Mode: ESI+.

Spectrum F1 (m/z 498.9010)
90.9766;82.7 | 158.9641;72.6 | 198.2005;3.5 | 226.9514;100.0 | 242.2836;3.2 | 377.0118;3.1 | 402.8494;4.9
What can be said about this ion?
Reads as salt cluster ion (C7H3O10F6Na6+). Estimated probability 0.96. RT 38 s.

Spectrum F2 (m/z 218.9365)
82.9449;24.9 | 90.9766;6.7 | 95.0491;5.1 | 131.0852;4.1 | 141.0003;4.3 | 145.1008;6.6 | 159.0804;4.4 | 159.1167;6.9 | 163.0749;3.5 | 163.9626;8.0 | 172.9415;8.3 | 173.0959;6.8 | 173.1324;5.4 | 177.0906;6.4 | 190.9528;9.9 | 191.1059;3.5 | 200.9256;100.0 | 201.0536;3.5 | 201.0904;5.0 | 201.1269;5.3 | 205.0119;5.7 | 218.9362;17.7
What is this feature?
Reads as iron adduct ion (FeC3H4N4O2Cl+). Estimated probability 0.58. RT 39 s.

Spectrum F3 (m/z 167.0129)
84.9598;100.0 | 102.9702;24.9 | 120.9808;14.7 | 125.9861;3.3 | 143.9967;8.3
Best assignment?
Likely inorganic or metal-containing ion. Estimated probability 0.80. RT 40 s.

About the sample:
MS platform: Q Exactive
This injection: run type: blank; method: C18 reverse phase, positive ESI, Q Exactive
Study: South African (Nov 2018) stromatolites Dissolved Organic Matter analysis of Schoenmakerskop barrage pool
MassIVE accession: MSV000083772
